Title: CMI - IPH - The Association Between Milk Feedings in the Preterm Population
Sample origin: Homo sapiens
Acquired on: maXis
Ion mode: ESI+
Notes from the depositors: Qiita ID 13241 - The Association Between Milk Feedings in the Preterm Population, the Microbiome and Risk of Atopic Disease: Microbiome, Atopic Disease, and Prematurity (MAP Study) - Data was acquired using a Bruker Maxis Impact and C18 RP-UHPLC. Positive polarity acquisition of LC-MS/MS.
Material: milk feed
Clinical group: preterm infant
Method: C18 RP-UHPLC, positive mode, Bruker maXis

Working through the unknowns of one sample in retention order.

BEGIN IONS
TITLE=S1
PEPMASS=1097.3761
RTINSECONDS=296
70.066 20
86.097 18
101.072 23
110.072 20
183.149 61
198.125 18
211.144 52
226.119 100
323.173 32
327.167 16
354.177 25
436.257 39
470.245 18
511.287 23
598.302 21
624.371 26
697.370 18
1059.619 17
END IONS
Small ions: 110.072 C5H8N3+, 101.072 C4H9N2O+.

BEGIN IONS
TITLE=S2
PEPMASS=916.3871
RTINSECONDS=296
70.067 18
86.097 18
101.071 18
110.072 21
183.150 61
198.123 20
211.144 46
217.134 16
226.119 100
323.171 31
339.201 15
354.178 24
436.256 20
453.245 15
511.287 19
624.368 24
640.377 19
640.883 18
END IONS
Small ions: 110.072 C5H8N3+, 101.071 C4H9N2O+, 86.097 C5H12N+.

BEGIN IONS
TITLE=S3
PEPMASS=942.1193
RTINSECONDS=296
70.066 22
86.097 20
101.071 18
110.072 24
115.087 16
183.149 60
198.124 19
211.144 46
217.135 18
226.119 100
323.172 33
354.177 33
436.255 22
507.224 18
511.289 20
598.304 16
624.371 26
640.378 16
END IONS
Small ions: 115.087 C5H11N2O+, 110.072 C5H8N3+, 101.071 C4H9N2O+, 86.097 C5H12N+.

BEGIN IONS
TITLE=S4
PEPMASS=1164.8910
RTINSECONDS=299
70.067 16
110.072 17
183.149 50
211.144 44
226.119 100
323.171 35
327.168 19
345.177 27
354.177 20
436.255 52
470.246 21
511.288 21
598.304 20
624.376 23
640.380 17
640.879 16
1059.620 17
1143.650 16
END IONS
Unassigned.

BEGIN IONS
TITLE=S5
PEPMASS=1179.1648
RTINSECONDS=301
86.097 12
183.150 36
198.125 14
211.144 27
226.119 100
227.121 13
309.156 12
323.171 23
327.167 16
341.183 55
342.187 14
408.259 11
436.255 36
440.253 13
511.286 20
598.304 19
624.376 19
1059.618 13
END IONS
Small ions: 86.097 C5H12N+.

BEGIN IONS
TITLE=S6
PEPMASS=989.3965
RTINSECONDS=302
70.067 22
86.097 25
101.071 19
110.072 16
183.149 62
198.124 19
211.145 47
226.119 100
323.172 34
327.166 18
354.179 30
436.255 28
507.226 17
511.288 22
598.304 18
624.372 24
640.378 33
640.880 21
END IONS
Small ions: 110.072 C5H8N3+, 101.071 C4H9N2O+, 86.097 C5H12N+.

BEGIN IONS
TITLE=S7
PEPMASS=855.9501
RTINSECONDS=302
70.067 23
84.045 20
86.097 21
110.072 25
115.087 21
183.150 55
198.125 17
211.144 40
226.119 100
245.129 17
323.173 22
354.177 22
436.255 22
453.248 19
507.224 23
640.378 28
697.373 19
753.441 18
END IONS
Small ions: 115.087 C5H11N2O+, 86.097 C5H12N+.

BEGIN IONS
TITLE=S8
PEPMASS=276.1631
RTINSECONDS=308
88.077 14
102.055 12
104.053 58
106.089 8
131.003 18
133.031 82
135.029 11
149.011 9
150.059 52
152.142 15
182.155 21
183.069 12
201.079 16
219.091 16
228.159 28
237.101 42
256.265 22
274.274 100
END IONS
Composition C13H26NO3S+; not identified further.

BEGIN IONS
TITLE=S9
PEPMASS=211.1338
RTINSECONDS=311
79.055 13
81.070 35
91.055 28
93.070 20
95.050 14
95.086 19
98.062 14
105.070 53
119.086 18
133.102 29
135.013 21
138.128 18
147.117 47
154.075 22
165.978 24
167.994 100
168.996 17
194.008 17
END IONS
Best ion formula, uncertain: C12H19O3+.
Assigned peaks: 147.117 C11H15+ (loss of CH2O2 + H2O) | 133.102 C10H13+ (loss of C2H6O3) | 119.086 C9H11+ (loss of C3H8O3) | 105.070 C8H9+ (loss of C4H10O3) | 95.086 C7H11+ (loss of C5H8O3) | 95.050 C6H7O+ (loss of C6H12O2) | 93.070 C7H9+ (loss of C5H10O3) | 91.055 C7H7+ (loss of C5H12O3) | 81.070 C6H9+ (loss of C6H10O3) | 79.055 C6H7+ (loss of C6H12O3)
Structure candidates for C12H18O3 [M+H]+, most likely first: Jasmonic acid, CCC=CCC1C(=O)CCC1CC(=O)O (0.31) | not listed (0.69)

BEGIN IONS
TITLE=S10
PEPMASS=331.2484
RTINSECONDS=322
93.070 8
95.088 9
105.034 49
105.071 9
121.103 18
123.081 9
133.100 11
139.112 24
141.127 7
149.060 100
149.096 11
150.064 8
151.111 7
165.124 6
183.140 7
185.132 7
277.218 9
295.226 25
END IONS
Ranked ion formulas (unconfirmed): C18H35O5+ 0.56. Top candidate: [M+H]+ of C18H34O5. Under C18H35O5+: fragment formulas: 277.218 C18H29O2+, 149.096 C10H13O+, 149.060 C9H9O2+, 139.112 C9H15O+, 123.081 C8H11O+, 105.071 C8H9+, 105.034 C7H5O+, 93.070 C7H9+.

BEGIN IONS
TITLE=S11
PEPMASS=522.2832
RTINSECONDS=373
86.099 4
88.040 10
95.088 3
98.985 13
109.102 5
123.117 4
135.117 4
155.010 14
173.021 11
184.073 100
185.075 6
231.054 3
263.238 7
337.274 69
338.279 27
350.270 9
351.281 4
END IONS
Tentatively the lipid LPS 18:2 (C24H44NO9P, [M+H]+).
Assigned peaks: 350.270 C21H36NO3+ (loss of C3H9O6P) | 337.274 C21H37O3+ (loss of C3H8NO6P) | 263.238 C18H31O+ | 184.073 C5H15NO4P+ | 173.021 C3H10O6P+ | 123.117 C9H15+ | 109.102 C8H13+ | 98.985 H4O4P+ | 88.040 C3H6NO2+

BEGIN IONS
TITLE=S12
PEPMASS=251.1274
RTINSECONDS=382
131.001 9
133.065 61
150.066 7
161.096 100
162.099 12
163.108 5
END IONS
Ranked ion formulas (unconfirmed): C14H19O4+ 0.17.

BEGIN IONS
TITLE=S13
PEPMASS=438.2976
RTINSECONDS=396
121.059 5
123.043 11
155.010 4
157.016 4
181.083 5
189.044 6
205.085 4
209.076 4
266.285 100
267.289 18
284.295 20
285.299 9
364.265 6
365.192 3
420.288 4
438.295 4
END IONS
Probably LPE O-16:1, C21H44NO6P, as [M+H]+. A better scan would help confirm this.
Assigned peaks: 438.295 C21H45NO6P+ precursor | 420.288 C21H43NO5P+ (loss of H2O) | 284.295 C18H38NO+ (loss of C3H7O5P) | 266.285 C18H36N+ (loss of C3H9O6P)

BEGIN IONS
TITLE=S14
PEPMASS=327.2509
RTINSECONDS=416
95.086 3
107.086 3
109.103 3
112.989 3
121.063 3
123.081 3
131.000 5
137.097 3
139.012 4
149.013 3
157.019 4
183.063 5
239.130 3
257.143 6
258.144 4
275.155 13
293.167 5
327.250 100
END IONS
Small ions: 123.081 C8H11O+, 107.086 C8H11+.

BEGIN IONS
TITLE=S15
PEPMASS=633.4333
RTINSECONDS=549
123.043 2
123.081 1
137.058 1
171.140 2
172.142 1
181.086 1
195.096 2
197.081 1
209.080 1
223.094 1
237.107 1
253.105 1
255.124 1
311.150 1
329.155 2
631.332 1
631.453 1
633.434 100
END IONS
Small ions: 123.081 C8H11O+.

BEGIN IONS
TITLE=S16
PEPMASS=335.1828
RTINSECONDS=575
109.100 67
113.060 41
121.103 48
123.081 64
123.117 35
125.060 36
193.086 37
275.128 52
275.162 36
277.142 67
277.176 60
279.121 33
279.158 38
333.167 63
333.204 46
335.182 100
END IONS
Best ion formula, uncertain: C17H28NaO5+. Likely class: Prenol lipids. A better scan would help confirm this.
Assigned peaks: 335.182 C17H28NaO5+ precursor | 279.158 C14H24NaO4+ (loss of C3H4O) | 279.121 C13H20NaO5+ (loss of C4H8) | 277.142 C14H22NaO4+ (loss of C3H6O) | 275.162 C15H24NaO3+ (loss of C2H4O2) | 193.086 C11H13O3+ (loss of C6H15NaO2) | 125.060 C7H9O2+ | 123.117 C9H15+ | 123.081 C8H11O+ | 121.103 C9H13+ | 113.060 C6H9O2+

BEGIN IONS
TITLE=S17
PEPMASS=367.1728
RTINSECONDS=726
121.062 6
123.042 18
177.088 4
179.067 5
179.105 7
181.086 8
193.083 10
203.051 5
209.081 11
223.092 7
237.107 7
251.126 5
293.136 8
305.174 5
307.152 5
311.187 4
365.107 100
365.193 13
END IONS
Best ion formula, uncertain: C17H28NaO7+. This spectrum alone may not be enough to confirm it. Much of the strong signal is not assigned to this ion.
